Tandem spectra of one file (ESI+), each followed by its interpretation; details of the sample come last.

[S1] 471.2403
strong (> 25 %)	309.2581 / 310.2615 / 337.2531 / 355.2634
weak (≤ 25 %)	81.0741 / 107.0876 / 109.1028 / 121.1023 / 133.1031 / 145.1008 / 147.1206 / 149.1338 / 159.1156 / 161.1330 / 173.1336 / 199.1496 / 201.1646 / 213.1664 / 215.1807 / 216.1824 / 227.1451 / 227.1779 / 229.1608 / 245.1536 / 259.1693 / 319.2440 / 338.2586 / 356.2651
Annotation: Likely formula C24H38O7S ([M+H]+, ion C24H39O7S+). tR 4.9 min.

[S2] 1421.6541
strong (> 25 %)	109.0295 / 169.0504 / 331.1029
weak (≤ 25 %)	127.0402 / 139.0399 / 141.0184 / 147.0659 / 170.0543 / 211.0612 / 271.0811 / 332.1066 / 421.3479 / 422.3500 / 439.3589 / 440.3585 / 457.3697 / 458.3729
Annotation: Fragments with one fitting formula: 127.0402 C6H7O3+, 109.0295 C6H5O2+. tR 4.9 min.

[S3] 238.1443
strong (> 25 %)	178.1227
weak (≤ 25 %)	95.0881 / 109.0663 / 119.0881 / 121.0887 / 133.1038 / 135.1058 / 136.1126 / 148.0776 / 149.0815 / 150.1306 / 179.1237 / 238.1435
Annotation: Likely formula C13H19NO3 ([M+H]+, ion C13H20NO3+). tR 5.0 min.
Peak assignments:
- m/z 109.0663 C7H9O+ (loss of C6H11NO2)
- m/z 136.1126 C9H14N+ (loss of C4H6O3)
- m/z 178.1227 C11H16NO+ (loss of C2H4O2)
- m/z 238.1435 C13H20NO3+ (precursor)

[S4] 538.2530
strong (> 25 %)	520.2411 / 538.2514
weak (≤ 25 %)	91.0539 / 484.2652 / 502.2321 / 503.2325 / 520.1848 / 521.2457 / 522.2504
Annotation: Tentative composition C30H34F2N3O4+. A better scan would help confirm this. tR 5.0 min.
Structure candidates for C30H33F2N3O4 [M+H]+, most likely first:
- CC(C)(O)c1ccc(CN2CCC(c3ccc4ncc(C5CCC(=O)NC5=O)cc4c3F)C(C)(O)C2)cc1F: 0.23
- Cc1cccc(C(F)F)c1Oc1ccc(C(C)(C)O)cc1-c1cn(C)c(=O)c2[nH]c(C(=O)NC(C)(C)C)cc12: 0.05
- none of these: 0.72
Peak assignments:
- m/z 91.0539 C7H7+
- m/z 484.2652 C30H34N3O3+ (loss of F2O)
- m/z 502.2321 C30H30F2N3O2+ (loss of 2 H2O)
- m/z 520.2411 C30H32F2N3O3+ (loss of H2O)
- m/z 538.2514 C30H34F2N3O4+ (precursor)

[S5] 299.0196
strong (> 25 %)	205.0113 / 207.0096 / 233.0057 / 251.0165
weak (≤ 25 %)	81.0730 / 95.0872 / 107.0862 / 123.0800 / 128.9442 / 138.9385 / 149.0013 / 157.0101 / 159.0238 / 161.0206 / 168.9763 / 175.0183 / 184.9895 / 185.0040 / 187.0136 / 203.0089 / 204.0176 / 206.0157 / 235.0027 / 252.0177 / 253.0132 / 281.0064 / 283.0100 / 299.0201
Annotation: Likely metal adduct ion. tR 5.0 min.

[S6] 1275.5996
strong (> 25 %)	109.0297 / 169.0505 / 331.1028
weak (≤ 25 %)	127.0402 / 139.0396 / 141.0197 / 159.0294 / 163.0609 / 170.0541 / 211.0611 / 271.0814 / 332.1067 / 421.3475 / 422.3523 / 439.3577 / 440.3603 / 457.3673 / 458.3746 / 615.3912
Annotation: [M+H]+ of C61H94O28; probably Soyasaponin Af, CC(=O)OCC1OC(OC2C(O)COC(OC3C(O)C(C)(C)CC4C5=CCC6C7(C)CCC(OC8OC(C(=O)O)C(O)C(O)C8OC8OC(CO)C(O)C(O)C8O)C(C)(CO)C7CCC6(C)C5(C)CCC43C)C2O)C(OC(C)=O)C(OC(C)=O)C1OC(C)=O or a near isomer. Likely class: Organooxygen compounds. tR 5.0 min.
Structure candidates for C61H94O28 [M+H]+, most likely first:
- Soyasaponin Af, CC(=O)OCC1OC(OC2C(O)COC(OC3C(O)C(C)(C)CC4C5=CCC6C7(C)CCC(OC8OC(C(=O)O)C(O)C(O)C8OC8OC(CO)C(O)C(O)C8O)C(C)(CO)C7CCC6(C)C5(C)CCC43C)C2O)C(OC(C)=O)C(OC(C)=O)C1OC(C)=O: 0.78
- none of these: 0.22
Peak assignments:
- m/z 109.0297 C6H5O2+
- m/z 127.0402 C6H7O3+
- m/z 139.0396 C7H7O3+
- m/z 141.0197 C6H5O4+
- m/z 163.0609 C6H11O5+
- m/z 169.0505 C8H9O4+
- m/z 211.0611 C10H11O5+
- m/z 271.0814 C12H15O7+
- m/z 331.1028 C14H19O9+
- m/z 421.3475 C30H45O+
- m/z 439.3577 C30H47O2+
- m/z 457.3673 C30H49O3+

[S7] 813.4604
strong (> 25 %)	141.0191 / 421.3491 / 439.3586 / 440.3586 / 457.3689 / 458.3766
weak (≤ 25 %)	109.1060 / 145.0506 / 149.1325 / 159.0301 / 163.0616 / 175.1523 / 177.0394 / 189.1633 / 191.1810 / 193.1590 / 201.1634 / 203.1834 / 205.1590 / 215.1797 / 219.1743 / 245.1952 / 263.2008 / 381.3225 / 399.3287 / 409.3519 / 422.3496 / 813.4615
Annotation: [M+H]+ of C42H68O15; a weak lead is Kudzusaponin SA1, CC1(C)CC2C3=CCC4C5(C)CCC(OC6OC(C(=O)O)C(O)C(O)C6OC6OC(CO)C(O)C(O)C6O)C(C)(CO)C5CCC4(C)C3(C)CCC2(C)C(O)C1O or something close to it. tR 5.0 min.
Structure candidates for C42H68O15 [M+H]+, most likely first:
- Kudzusaponin SA1, CC1(C)CC2C3=CCC4C5(C)CCC(OC6OC(C(=O)O)C(O)C(O)C6OC6OC(CO)C(O)C(O)C6O)C(C)(CO)C5CCC4(C)C3(C)CCC2(C)C(O)C1O: 0.35
- CC1(CO)CCC2(CO)C(O)CC3(C)C(=CCC4C5(C)CCC(OC6OC(C(=O)O)C(O)C(OC7OC(CO)C(O)C(O)C7O)C6O)C(C)(C)C5CCC43C)C2C1: 0.04
- CC1(CO)CC(O)C2(C)CCC3(C)C(=CCC4C5(C)CCC(OC6OC(C(=O)O)C(O)C(O)C6OC6OC(CO)C(O)C(O)C6O)C(C)(CO)C5CCC43C)C2C1: 0.04
- none of these: 0.57
Peak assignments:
- m/z 141.0191 C6H5O4+
- m/z 145.0506 C6H9O4+
- m/z 149.1325 C11H17+
- m/z 159.0301 C6H7O5+
- m/z 163.0616 C6H11O5+
- m/z 177.0394 C6H9O6+
- m/z 191.1810 C14H23+
- m/z 193.1590 C13H21O+
- m/z 205.1590 C14H21O+
- m/z 215.1797 C16H23+
- m/z 219.1743 C15H23O+
- m/z 263.2008 C17H27O2+
- m/z 399.3287 C27H43O2+
- m/z 421.3491 C30H45O+
- m/z 439.3586 C30H47O2+
- m/z 457.3689 C30H49O3+
- m/z 458.3766 C30H50O3+•
- m/z 813.4615 C42H69O15+ (precursor)

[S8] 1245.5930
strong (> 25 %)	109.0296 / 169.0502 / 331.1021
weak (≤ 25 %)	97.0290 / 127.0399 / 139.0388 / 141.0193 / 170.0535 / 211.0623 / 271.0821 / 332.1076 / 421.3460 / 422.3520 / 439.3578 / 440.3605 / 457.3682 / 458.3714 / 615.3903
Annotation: [M+H]+ of C60H92O27; a weak lead is Soyasaponin Ah, CC(=O)OCC1OC(OC2C(O)COC(OC3C(O)C(C)(C)CC4C5=CCC6C7(C)CCC(OC8OC(C(=O)O)C(O)C(O)C8OC8OCC(O)C(O)C8O)C(C)(CO)C7CCC6(C)C5(C)CCC43C)C2O)C(OC(C)=O)C(OC(C)=O)C1OC(C)=O or something close to it. Likely class: Prenol lipids. tR 5.1 min.
Structure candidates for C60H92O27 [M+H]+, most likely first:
- Soyasaponin Ah, CC(=O)OCC1OC(OC2C(O)COC(OC3C(O)C(C)(C)CC4C5=CCC6C7(C)CCC(OC8OC(C(=O)O)C(O)C(O)C8OC8OCC(O)C(O)C8O)C(C)(CO)C7CCC6(C)C5(C)CCC43C)C2O)C(OC(C)=O)C(OC(C)=O)C1OC(C)=O: 0.69
- none of these: 0.31
Peak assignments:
- m/z 109.0296 C6H5O2+
- m/z 127.0399 C6H7O3+
- m/z 139.0388 C7H7O3+
- m/z 169.0502 C8H9O4+
- m/z 211.0623 C10H11O5+
- m/z 271.0821 C12H15O7+
- m/z 331.1021 C14H19O9+
- m/z 421.3460 C30H45O+
- m/z 439.3578 C30H47O2+
- m/z 457.3682 C30H49O3+

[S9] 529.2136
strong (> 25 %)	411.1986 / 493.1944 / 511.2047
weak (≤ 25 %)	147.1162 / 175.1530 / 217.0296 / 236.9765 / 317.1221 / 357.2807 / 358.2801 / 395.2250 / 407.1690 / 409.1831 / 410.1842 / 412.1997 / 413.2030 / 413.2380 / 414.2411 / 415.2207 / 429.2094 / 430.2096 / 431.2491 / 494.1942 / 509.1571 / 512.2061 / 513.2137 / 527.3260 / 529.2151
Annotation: Losses from the precursor: H2O to 511.2047, 2 H2O to 493.1944. tR 5.2 min.

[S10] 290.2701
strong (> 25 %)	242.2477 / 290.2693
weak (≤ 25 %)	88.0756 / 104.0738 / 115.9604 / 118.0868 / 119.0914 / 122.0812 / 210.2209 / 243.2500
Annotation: Likely formula C16H35NO3 ([M+H]+, ion C16H36NO3+). Likely class: Organonitrogen compounds. tR 5.3 min.
Structure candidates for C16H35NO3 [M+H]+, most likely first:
- N,N-bis(2-hydroxyethyl)dodecan-1-amine oxide, CCCCCCCCCCCC[N+]([O-])(CCO)CCO: 0.46
- none of these: 0.54
Peak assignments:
- m/z 88.0756 C4H10NO+
- m/z 118.0868 C5H12NO2+ (loss of C11H24O)
- m/z 122.0812 C4H12NO3+ (loss of C12H24)
- m/z 242.2477 C15H32NO+ (loss of CH4O2)
- m/z 290.2693 C16H36NO3+ (precursor)

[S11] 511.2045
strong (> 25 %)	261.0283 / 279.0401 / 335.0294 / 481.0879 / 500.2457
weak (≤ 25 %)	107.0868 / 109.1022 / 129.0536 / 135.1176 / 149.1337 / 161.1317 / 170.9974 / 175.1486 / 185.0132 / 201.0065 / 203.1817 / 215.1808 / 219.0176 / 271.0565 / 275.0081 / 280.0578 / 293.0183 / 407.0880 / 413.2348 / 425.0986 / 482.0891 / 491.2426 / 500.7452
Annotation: Fragments with one fitting formula: 149.1337 C11H17+, 135.1176 C10H15+, 109.1022 C8H13+, 107.0868 C8H11+. tR 5.3 min.

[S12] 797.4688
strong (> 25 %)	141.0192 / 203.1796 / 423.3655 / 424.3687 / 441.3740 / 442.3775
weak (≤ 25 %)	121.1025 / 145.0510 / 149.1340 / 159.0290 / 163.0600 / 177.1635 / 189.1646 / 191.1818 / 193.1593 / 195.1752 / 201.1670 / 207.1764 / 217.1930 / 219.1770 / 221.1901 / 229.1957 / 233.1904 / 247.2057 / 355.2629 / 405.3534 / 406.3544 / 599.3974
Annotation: [M+H]+ of C42H68O14; a weak lead is Soyasaponin III, CC1(C)CC(O)C2(C)CCC3(C)C(=CCC4C5(C)CCC(OC6OC(C(=O)O)C(O)C(O)C6OC6OC(CO)C(O)C(O)C6O)C(C)(CO)C5CCC43C)C2C1 or something close to it. Likely class: Prenol lipids. tR 5.4 min.
Structure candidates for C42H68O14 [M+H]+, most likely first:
- Soyasaponin III, CC1(C)CC(O)C2(C)CCC3(C)C(=CCC4C5(C)CCC(OC6OC(C(=O)O)C(O)C(O)C6OC6OC(CO)C(O)C(O)C6O)C(C)(CO)C5CCC43C)C2C1: 0.68
- CC1(C)CC2C3=CCC4C5(C)CCC(OC6OC(C(=O)O)C(O)C(O)C6OC6OC(CO)C(O)C(O)C6O)C(C)(CO)C5CCC4(C)C3(C)CCC2(C)CC1O: 0.07
- none of these: 0.25
Peak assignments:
- m/z 121.1025 C9H13+
- m/z 141.0192 C6H5O4+
- m/z 145.0510 C6H9O4+
- m/z 149.1340 C11H17+
- m/z 159.0290 C6H7O5+
- m/z 163.0600 C6H11O5+
- m/z 177.1635 C13H21+
- m/z 189.1646 C14H21+
- m/z 193.1593 C13H21O+
- m/z 195.1752 C13H23O+
- m/z 203.1796 C15H23+
- m/z 207.1764 C14H23O+
- m/z 221.1901 C15H25O+
- m/z 229.1957 C17H25+
- m/z 233.1904 C16H25O+
- m/z 247.2057 C17H27O+
- m/z 355.2629 C24H35O2+
- m/z 405.3534 C30H45+
- m/z 423.3655 C30H47O+
- m/z 441.3740 C30H49O2+
- m/z 599.3974 C36H55O7+ (loss of C6H14O7)

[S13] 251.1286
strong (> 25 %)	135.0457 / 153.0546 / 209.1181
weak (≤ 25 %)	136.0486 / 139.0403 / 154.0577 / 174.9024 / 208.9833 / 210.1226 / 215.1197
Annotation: Likely formula C14H18O4 ([M+H]+, ion C14H19O4+). tR 5.4 min.
Peak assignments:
- m/z 135.0457 C8H7O2+ (loss of C6H12O2)
- m/z 139.0403 C7H7O3+ (loss of C7H12O)
- m/z 153.0546 C8H9O3+ (loss of C6H10O)
- m/z 209.1181 C12H17O3+ (loss of C2H2O)

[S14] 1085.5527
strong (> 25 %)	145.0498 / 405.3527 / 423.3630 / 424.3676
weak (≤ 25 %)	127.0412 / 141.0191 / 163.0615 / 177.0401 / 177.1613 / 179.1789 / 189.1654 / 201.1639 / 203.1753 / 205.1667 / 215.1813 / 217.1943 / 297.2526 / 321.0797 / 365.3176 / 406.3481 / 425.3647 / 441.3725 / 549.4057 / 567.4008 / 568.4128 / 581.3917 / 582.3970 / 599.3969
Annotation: [M+H]+ of C54H84O22; a weak lead is CC1=C(O)C(=O)CC(OC2CC(C)(C)CC3C4=CCC5C6(C)CCC(OC7OC(C(=O)O)C(O)C(O)C7OC7OC(CO)C(O)C(O)C7OC7OC(CO)C(O)C(O)C7O)C(C)(CO)C6CCC5(C)C4(C)CCC23C)O1 or something close to it. Likely class: Prenol lipids. tR 5.5 min.
Structure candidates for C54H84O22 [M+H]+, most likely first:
- CC1=C(O)C(=O)CC(OC2CC(C)(C)CC3C4=CCC5C6(C)CCC(OC7OC(C(=O)O)C(O)C(O)C7OC7OC(CO)C(O)C(O)C7OC7OC(CO)C(O)C(O)C7O)C(C)(CO)C6CCC5(C)C4(C)CCC23C)O1: 0.69
- CC1=C(O)C(=O)CC(OC23CCC(C)(C)CC2C2=CCC4C5(C)CCC(OC6OC(C(=O)O)C(O)C(O)C6OC6OC(CO)C(O)C(O)C6OC6OC(CO)C(O)C(O)C6O)C(C)(CO)C5CCC4(C)C2(C)CC3C)O1: 0.07
- none of these: 0.24
Peak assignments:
- m/z 141.0191 C6H5O4+
- m/z 145.0498 C6H9O4+
- m/z 163.0615 C6H11O5+
- m/z 177.0401 C6H9O6+
- m/z 405.3527 C30H45+
- m/z 423.3630 C30H47O+
- m/z 441.3725 C30H49O2+
- m/z 599.3969 C36H55O7+

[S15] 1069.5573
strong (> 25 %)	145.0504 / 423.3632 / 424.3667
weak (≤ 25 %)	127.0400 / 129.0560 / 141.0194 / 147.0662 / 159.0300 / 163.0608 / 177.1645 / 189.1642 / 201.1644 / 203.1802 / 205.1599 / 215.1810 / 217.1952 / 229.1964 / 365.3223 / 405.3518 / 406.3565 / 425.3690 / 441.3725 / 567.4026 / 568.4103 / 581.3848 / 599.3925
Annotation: [M+H]+ of C54H84O21; probably Soyasaponin bg, CC1=C(O)C(=O)CC(OC2CC(C)(C)CC3C4=CCC5C6(C)CCC(OC7OC(C(=O)O)C(O)C(O)C7OC7OC(CO)C(O)C(O)C7OC7OC(C)C(O)C(O)C7O)C(C)(CO)C6CCC5(C)C4(C)CCC23C)O1 or a near isomer. tR 5.6 min.
Structure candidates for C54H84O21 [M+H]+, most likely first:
- Soyasaponin bg, CC1=C(O)C(=O)CC(OC2CC(C)(C)CC3C4=CCC5C6(C)CCC(OC7OC(C(=O)O)C(O)C(O)C7OC7OC(CO)C(O)C(O)C7OC7OC(C)C(O)C(O)C7O)C(C)(CO)C6CCC5(C)C4(C)CCC23C)O1: 0.72
- none of these: 0.28
Peak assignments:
- m/z 127.0400 C6H7O3+
- m/z 129.0560 C6H9O3+
- m/z 141.0194 C6H5O4+
- m/z 145.0504 C6H9O4+
- m/z 147.0662 C6H11O4+
- m/z 177.1645 C13H21+
- m/z 201.1644 C15H21+
- m/z 203.1802 C15H23+
- m/z 205.1599 C14H21O+
- m/z 217.1952 C16H25+
- m/z 365.3223 C27H41+
- m/z 405.3518 C30H45+
- m/z 423.3632 C30H47O+
- m/z 441.3725 C30H49O2+

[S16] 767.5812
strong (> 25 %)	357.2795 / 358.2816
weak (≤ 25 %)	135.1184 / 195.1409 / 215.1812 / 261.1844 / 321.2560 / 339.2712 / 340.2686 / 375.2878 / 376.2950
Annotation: [M+H]+ of C48H78O7; a weak lead is CC(CCC(=O)OC1CCC2(C)C(CCC3C2CC(O)C2(C)C(C(C)CCC(=O)O)CCC32)C1)C1CCC2C3CCC4CC(O)CCC4(C)C3CC(O)C12C or something close to it. Likely class: Steroids and steroid derivatives. tR 5.6 min.
Structure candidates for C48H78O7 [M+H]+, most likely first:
- CC(CCC(=O)OC1CCC2(C)C(C1)CC(O)C1C2CCC2(C)C(C(C)CCC(=O)O)CCC12)C1CCC2C3C(O)CC4CC(O)CCC4(C)C3CCC12C: 0.12
- CC(CCC(=O)OC1CCC2(C)C(CCC3C2CC(O)C2(C)C(C(C)CCC(=O)O)CCC32)C1)C1CCC2C3CCC4CC(O)CCC4(C)C3CC(O)C12C: 0.08
- CC(CCC(=O)O)C1CCC2C3C(O)CC4CC(OC(=O)CCC(C)C5CCC6C7CCC8CC(O)CCC8(C)C7CC(O)C56C)CCC4(C)C3CCC12C: 0.03
- CC(CCC(=O)OC1CCC2(C)C(C1)CC(O)C1C2CCC2(C)C(C(C)CCC(=O)O)CCC12)C1CCC2C3CC(O)C4CC(O)CCC4(C)C3CCC12C: 0.03
- CC(CCC(=O)OC1CC2CC(O)CCC2(C)C2CCC3(C)C(C(C)CCC(=O)O)CCC3C12)C1CCC2C3C(O)CC4CC(O)CCC4(C)C3CCC12C: 0.03
- none of these: 0.71
Peak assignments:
- m/z 215.1812 C16H23+
- m/z 339.2712 C24H35O+
- m/z 357.2795 C24H37O2+

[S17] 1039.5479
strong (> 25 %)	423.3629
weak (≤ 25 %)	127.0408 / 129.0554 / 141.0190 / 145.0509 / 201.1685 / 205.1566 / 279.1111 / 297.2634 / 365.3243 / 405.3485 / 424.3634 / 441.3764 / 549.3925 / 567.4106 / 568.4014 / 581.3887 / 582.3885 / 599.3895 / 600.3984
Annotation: Likely formula C53H82O20 ([M+H]+, ion C53H83O20+). This ion alone may not settle the call. tR 5.7 min.
Peak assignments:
- m/z 129.0554 C6H9O3+
- m/z 141.0190 C6H5O4+
- m/z 145.0509 C6H9O4+
- m/z 365.3243 C27H41+
- m/z 423.3629 C30H47O+
- m/z 441.3764 C30H49O2+

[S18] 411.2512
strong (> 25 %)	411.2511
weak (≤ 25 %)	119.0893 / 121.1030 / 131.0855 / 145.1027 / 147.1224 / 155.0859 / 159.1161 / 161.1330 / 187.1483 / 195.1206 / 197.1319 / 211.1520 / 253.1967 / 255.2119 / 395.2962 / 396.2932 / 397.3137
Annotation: Likely formula C24H36O4 ([M+Na]+, ion C24H36NaO4+). Likely class: Steroids and steroid derivatives. A better scan would help confirm this. tR 5.7 min.
Structure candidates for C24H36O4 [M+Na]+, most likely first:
- 3,12-Diketocholanic acid, CC(CCC(=O)O)C1CCC2C3CCC4CC(=O)CCC4(C)C3CC(=O)C12C: 0.32
- 7alpha-hydroxy-3-oxochol-4-en-24-oate, CC(CCC(=O)O)C1CCC2C3C(O)CC4=CC(=O)CCC4(C)C3CCC12C: 0.13
- 3,6-Diketocholanic acid, CC(CCC(=O)O)C1CCC2C3CC(=O)C4CC(=O)CCC4(C)C3CCC12C: 0.07
- CC(CCC(=O)O)C1CC(=O)C2=C3CCC4CC(O)CCC4(C)C3CCC21C: 0.04
- none of these: 0.44
Peak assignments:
- m/z 131.0855 C10H11+
- m/z 145.1027 C11H13+
- m/z 155.0859 C12H11+
- m/z 161.1330 C12H17+
- m/z 187.1483 C14H19+
- m/z 253.1967 C19H25+ (loss of C5H11NaO4)
- m/z 255.2119 C19H27+ (loss of C5H9NaO4)
- m/z 411.2511 C24H36NaO4+ (precursor)

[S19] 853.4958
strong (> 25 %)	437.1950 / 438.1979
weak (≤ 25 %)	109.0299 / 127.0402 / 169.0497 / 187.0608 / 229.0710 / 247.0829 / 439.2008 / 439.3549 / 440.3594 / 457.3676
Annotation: Likely formula C45H72O15 ([M+H]+, ion C45H73O15+). Likely class: Prenol lipids. tR 5.8 min.
Peak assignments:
- m/z 109.0299 C6H5O2+
- m/z 127.0402 C6H7O3+
- m/z 169.0497 C8H9O4+
- m/z 187.0608 C8H11O5+
- m/z 229.0710 C10H13O6+
- m/z 247.0829 C10H15O7+
- m/z 437.1950 C33H25O+
- m/z 457.3676 C30H49O3+

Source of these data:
Sample origin: Acinonyx jubatus
MS platform: maXis
Study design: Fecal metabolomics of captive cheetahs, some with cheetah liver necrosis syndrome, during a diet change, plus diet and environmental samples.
Health: healthy
Material: feces
Dataset: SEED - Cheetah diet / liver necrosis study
Keywords: cheetah, liver, diet, food, fecal
